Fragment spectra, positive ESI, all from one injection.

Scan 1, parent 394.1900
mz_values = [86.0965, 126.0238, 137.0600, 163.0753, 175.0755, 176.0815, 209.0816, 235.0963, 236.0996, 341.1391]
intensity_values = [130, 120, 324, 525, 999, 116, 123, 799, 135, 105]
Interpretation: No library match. No confident formula. Fragments with one fitting formula: 86.0965 C5H12N+. Elutes at 3.0 min.

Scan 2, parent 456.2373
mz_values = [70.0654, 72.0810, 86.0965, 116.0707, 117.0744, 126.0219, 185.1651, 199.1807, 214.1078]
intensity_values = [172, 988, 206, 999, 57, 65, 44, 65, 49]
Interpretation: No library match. No confident formula. Fragments with one fitting formula: 116.0707 C5H10NO2+, 86.0965 C5H12N+, 72.0810 C4H10N+, 70.0654 C4H8N+. Often a marker: 86.0965 (leucine or isoleucine immonium), 70.0654 (proline immonium); isomers are possible. Elutes at 3.1 min.

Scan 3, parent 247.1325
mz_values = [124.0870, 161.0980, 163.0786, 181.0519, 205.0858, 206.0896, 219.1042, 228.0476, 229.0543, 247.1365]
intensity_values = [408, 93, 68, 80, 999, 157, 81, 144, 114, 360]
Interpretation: Ion formula probably C15H19O3+. The call may need more than this one scan. (p = 0.59). Elutes at 3.4 min.
Assigned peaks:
  205.0858 C12H13O3+ loss of C3H6

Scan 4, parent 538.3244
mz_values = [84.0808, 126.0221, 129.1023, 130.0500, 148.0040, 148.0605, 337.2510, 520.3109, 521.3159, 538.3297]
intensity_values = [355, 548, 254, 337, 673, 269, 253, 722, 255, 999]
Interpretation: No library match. No confident formula. Fragments with one fitting formula: 130.0500 C5H8NO3+, 129.1023 C6H13N2O+, 84.0808 C5H10N+. Often a marker: 84.0808 (lysine or pipecolate immonium); isomers are possible. Elutes at 3.5 min.

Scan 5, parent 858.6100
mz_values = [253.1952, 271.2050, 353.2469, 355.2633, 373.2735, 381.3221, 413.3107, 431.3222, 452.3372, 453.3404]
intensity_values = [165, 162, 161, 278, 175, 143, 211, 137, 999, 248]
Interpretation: Ion formula probably C50H84NO10+. This ion alone may not settle the call. (p = 0.68). Elutes at 4.1 min.
Assigned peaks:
  452.3372 C26H46NO5+
  373.2735 C24H37O3+
  355.2633 C24H35O2+
  353.2469 C24H33O2+
  271.2050 C19H27O+
  253.1952 C19H25+

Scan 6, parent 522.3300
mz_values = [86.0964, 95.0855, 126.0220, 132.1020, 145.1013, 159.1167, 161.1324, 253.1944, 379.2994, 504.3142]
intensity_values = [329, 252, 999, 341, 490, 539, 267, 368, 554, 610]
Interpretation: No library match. No confident formula. Fragments with one fitting formula: 161.1324 C12H17+, 159.1167 C12H15+, 145.1013 C11H13+, 132.1020 C6H14NO2+, 95.0855 C7H11+, 86.0964 C5H12N+. Elutes at 4.2 min.

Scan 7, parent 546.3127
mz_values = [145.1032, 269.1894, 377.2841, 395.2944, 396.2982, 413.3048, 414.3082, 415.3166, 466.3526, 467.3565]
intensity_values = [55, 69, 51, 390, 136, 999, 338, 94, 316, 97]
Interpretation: Ion formula probably C27H48NO8S+. This scan alone may not settle the call. Elutes at 4.4 min.

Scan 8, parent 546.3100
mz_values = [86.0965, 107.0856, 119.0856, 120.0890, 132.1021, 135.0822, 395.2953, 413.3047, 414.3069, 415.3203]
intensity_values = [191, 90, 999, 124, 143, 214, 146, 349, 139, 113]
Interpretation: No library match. No confident formula. Fragments with one fitting formula: 132.1021 C6H14NO2+, 119.0856 C9H11+, 107.0856 C8H11+, 86.0965 C5H12N+. Elutes at 4.9 min.

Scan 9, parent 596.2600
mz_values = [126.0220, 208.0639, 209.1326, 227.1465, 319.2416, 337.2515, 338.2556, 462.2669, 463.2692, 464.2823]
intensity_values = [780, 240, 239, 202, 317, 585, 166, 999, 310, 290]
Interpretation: Tentatively 3-Sulfocholyltaurine, CC(CCC(=O)NCCS(=O)(=O)O)C1CCC2C3C(O)CC4CC(OS(=O)(=O)O)CCC4(C)C3CC(O)C12C or a related isomer (C26H45NO10S2, [M+H]+). Likely class: Steroids and steroid derivatives. (p = 0.52). Elutes at 5.5 min.
Possible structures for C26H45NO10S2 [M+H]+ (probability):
  40% 3-Sulfocholyltaurine, CC(CCC(=O)NCCS(=O)(=O)O)C1CCC2C3C(O)CC4CC(OS(=O)(=O)O)CCC4(C)C3CC(O)C12C
  13% CC(CCC(=O)NCCS(=O)(=O)O)C1CCC2C3C(OS(=O)(=O)O)CC4CC(O)CCC4(C)C3CC(O)C12C
  6% CC(CCC(=O)NCCS(=O)(=O)O)C1CCC2C3C(OS(=O)(=O)O)C(O)C4CC(O)CCC4(C)C3CCC12C
  41% not listed
Assigned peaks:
  337.2515 C24H33O+
  319.2416 C24H31+
  227.1465 C13H23OS+
  209.1326 C16H17+
  208.0639 C7H14NO4S+
  126.0220 C2H8NO3S+

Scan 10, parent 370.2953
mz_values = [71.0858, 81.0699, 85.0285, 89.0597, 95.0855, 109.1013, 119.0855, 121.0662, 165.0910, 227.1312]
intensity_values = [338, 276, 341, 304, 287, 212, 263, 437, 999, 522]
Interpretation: Ion formula probably C21H40NO4+. (p = 0.87). Elutes at 5.5 min.
Assigned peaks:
  165.0910 C10H13O2+
  119.0855 C9H11+
  109.1013 C8H13+
  95.0855 C7H11+
  85.0285 C4H5O2+
  81.0699 C6H9+
  71.0858 C5H11+

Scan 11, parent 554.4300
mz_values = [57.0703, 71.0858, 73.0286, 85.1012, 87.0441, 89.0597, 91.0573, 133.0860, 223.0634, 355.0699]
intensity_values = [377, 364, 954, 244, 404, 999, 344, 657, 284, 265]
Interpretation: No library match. No confident formula. Fragments with one fitting formula: 133.0860 C6H13O3+, 89.0597 C4H9O2+, 87.0441 C4H7O2+, 85.1012 C6H13+, 73.0286 C3H5O2+, 71.0858 C5H11+, 57.0703 C4H9+. Often a marker: 133.0860 (polyethylene glycol unit), 89.0597 (polyethylene glycol unit); isomers are possible. Elutes at 5.7 min.

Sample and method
Source: Mus musculus
Mass spectrometer: Q Exactive
Preparation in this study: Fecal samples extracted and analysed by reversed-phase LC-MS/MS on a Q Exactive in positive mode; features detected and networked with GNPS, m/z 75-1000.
Treatment: intermittent hypoxia and hypercapnia
Health: obstructive sleep apnea model
Method: RPLC positive mode Q Exactive
Time: age 12.5 weeks
Medium: high-fat diet
Genotype: Ldlr knockout
Material: feces
Study: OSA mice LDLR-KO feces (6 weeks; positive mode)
